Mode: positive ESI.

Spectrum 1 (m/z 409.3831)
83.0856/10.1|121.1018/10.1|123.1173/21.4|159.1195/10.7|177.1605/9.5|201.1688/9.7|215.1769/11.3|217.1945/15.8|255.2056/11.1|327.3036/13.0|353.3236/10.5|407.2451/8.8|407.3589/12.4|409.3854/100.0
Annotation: Low-mass fragments fit 123.1173 C9H15+, 83.0856 C6H11+. Candidate ion formulas, none certain: C30H49+ (33% of fragment height). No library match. Eluted at 9.0 min.

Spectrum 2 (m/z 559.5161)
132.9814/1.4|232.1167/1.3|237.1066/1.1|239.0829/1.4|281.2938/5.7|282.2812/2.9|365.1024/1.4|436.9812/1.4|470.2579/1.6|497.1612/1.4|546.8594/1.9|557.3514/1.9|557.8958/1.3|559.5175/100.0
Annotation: Tentative composition C34H68N2NaO2+. This ion alone may not settle the call. Eluted at 10.3 min.

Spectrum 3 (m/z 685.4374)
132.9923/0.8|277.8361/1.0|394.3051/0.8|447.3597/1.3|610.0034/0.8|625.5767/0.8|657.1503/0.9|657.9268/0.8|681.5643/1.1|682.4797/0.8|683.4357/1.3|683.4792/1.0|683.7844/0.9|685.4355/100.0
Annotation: Composition C42H63NaO4P+; not identified further. This ion alone may not settle the call. Eluted at 10.0 min.

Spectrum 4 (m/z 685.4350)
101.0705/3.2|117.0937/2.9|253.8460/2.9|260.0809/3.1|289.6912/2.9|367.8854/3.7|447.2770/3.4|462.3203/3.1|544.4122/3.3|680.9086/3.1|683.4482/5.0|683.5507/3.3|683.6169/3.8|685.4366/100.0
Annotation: Composition C42H63NaO4P+; not identified further. This ion alone may not settle the call. Eluted at 10.0 min.

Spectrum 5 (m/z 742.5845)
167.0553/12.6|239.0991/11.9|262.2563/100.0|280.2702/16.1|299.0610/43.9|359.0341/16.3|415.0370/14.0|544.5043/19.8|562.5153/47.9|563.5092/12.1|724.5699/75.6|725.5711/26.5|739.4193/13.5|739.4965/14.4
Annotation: Composition C42H80NO9+; not identified further. A better scan would help confirm this. Eluted at 8.9 min.

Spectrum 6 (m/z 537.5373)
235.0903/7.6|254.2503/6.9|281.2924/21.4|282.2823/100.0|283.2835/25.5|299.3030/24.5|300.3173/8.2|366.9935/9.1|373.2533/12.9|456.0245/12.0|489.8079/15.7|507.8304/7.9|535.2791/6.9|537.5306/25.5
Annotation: Tentative composition C34H69N2O2+. A better scan would help confirm this. Some main peaks are unassigned, so the spectrum may be mixed. Eluted at 10.3 min.

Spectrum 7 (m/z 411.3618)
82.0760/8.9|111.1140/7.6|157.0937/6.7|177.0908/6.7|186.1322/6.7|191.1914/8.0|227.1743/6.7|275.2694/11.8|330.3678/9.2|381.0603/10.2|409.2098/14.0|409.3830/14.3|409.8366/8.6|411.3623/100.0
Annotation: Tentative composition C29H47O+. A better scan would help confirm this. Eluted at 9.5 min.

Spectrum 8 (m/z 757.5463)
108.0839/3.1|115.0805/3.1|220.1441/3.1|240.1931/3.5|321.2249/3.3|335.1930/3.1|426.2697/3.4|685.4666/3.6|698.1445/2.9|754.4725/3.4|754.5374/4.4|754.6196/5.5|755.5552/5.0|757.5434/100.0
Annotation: Tentative composition C40H78NaO11+. This ion alone may not settle the call. Eluted at 8.8 min.

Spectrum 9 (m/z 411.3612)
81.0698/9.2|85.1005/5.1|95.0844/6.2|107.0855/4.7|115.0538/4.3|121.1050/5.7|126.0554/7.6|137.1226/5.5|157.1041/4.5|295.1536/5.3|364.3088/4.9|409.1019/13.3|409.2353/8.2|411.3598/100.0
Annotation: Tentative composition C29H47O+. A better scan would help confirm this. Eluted at 9.5 min.

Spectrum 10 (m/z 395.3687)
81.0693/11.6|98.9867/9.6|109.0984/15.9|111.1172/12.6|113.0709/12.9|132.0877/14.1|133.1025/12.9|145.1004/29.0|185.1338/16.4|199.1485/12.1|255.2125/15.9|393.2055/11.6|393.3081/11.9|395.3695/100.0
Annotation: Low-mass fragments fit 145.1004 C11H13+, 113.0709 C5H9N2O+, 111.1172 C8H15+, 81.0693 C6H9+. Formula: undetermined. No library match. Eluted at 9.1 min.

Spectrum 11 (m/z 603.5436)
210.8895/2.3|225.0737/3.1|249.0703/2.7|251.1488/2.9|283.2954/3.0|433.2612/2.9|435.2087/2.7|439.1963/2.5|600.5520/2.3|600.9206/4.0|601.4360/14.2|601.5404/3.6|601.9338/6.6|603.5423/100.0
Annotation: Tentative composition C36H72N2NaO3+. This ion alone may not settle the call. Eluted at 10.0 min.

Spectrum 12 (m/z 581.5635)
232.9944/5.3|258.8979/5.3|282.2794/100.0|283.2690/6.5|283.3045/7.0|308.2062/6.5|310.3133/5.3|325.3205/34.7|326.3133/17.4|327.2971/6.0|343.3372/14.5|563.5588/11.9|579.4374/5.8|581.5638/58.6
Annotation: Tentative composition C36H73N2O3+. A better scan would help confirm this. Eluted at 10.1 min.
Fragment ions: 581.5638: C36H73N2O3+ precursor; 325.3205: C20H41N2O+; 282.2794: C18H36NO+

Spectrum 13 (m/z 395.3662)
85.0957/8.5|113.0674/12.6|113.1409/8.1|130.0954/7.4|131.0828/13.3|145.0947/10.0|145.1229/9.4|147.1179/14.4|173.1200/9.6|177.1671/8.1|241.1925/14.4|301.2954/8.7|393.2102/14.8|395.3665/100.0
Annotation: Tentative composition C29H47+. A better scan would help confirm this. Eluted at 8.9 min.

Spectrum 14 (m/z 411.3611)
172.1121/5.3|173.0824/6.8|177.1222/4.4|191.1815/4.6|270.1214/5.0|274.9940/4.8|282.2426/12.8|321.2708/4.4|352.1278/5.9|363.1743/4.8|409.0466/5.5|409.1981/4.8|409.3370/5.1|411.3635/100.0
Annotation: Tentative composition C29H47O+. A better scan would help confirm this. Eluted at 9.5 min.

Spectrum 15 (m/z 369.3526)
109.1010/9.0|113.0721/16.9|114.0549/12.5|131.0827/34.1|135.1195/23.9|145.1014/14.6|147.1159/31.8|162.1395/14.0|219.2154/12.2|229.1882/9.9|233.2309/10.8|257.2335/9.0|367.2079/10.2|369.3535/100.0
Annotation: Low-mass fragments fit 147.1159 C11H15+, 145.1014 C11H13+, 114.0549 C5H8NO2+, 109.1010 C8H13+. Formula: undetermined. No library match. Eluted at 9.4 min.

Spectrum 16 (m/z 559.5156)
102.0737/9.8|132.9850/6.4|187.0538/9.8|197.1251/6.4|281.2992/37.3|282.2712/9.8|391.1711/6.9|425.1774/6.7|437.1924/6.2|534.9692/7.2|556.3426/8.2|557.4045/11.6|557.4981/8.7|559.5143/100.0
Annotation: Tentative composition C34H68N2NaO2+. This ion alone may not settle the call. Eluted at 10.3 min.

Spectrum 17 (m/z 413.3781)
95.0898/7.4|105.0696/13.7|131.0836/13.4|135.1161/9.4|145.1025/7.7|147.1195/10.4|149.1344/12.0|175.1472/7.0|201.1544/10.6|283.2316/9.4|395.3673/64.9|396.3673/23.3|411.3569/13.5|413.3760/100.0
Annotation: Composition C29H49O+; not identified further. Eluted at 8.8 min.

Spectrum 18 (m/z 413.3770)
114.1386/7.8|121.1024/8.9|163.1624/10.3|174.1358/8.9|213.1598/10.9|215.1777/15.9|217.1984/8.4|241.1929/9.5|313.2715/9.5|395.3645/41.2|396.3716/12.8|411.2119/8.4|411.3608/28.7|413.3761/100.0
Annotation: Tentative composition C29H49O+. Eluted at 8.8 min.

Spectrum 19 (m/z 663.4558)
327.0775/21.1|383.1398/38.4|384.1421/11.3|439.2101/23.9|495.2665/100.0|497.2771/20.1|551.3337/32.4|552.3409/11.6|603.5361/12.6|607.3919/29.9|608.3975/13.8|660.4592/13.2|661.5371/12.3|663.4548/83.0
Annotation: Tentative composition C42H64O4P+. Eluted at 10.0 min.
Chance of each structure for C42H63O4P [M+H]+: 0.20 Tris(2,4-di-tert-butylphenyl)phosphate, CC(C)(C)c1ccc(OP(=O)(Oc2ccc(C(C)(C)C)cc2C(C)(C)C)Oc2ccc(C(C)(C)C)cc2C(C)(C)C)c(C(C)(C)C)c1; 0.80 something else
Fragment ions: 663.4548: C42H64O4P+ precursor; 607.3919: C38H56O4P+ (C4H8 lost); 495.2665: C30H40O4P+ (C12H24 lost); 383.1398: C22H24O4P+; 327.0775: C18H16O4P+

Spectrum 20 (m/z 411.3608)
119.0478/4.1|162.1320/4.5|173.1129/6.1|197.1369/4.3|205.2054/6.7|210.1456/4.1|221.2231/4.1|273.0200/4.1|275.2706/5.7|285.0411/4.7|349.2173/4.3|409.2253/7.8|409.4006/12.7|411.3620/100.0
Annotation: Tentative composition C29H47O+. A better scan would help confirm this. Eluted at 9.5 min.

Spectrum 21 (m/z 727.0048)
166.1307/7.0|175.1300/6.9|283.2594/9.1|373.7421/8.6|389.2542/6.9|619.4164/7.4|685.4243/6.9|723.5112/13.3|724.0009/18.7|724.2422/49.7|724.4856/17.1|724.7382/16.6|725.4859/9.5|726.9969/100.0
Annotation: Formula: undetermined. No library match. Eluted at 9.5 min.

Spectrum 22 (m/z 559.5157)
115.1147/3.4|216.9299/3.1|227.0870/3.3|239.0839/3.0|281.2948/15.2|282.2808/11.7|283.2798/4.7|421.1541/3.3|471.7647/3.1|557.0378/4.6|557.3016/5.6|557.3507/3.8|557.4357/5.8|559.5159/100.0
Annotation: Tentative composition C34H68N2NaO2+. This ion alone may not settle the call. Eluted at 10.3 min.

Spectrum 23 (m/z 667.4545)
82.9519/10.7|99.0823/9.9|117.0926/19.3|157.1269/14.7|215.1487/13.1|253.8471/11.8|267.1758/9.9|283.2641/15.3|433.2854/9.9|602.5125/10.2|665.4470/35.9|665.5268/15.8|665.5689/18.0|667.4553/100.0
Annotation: Formula: undetermined. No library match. Eluted at 9.5 min.

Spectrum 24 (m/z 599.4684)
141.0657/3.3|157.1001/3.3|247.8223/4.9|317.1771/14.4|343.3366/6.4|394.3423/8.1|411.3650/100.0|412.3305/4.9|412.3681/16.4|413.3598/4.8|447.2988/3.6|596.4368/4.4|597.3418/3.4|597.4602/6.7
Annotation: Composition C38H63O5+; not identified further. A better scan would help confirm this. Eluted at 9.0 min.

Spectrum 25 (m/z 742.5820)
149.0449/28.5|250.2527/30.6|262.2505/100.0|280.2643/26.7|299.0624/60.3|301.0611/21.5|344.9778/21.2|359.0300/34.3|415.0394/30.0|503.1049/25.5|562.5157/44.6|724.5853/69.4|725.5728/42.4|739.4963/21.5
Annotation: Ion C42H80NO9+, likely [M+H]+ of C42H79NO9; structure open. Eluted at 8.8 min.

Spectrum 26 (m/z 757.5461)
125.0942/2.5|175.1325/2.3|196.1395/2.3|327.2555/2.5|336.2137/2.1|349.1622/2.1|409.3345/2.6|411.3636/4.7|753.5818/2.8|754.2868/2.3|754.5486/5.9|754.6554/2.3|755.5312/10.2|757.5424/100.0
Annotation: Tentative composition C40H78NaO11+. This ion alone may not settle the call. Eluted at 8.8 min.

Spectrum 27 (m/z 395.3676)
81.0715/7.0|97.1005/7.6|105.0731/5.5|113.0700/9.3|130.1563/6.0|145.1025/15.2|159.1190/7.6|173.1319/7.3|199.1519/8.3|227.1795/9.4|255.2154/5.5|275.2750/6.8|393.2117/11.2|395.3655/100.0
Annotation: Composition C29H47+; not identified further. A better scan would help confirm this. Eluted at 9.1 min.

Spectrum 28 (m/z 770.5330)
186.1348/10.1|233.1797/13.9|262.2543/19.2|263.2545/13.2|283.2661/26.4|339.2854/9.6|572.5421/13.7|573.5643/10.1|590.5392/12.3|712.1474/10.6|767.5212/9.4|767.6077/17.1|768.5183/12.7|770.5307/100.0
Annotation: Tentative composition C42H77NO9P+. Eluted at 9.4 min.

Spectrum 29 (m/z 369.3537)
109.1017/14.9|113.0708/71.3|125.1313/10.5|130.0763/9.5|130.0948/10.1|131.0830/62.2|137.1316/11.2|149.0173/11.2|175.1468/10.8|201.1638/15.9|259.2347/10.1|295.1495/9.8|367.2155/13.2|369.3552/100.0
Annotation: Low-mass fragments fit 137.1316 C10H17+, 113.0708 C5H9N2O+, 109.1017 C8H13+. Formula: undetermined. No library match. Eluted at 9.4 min.
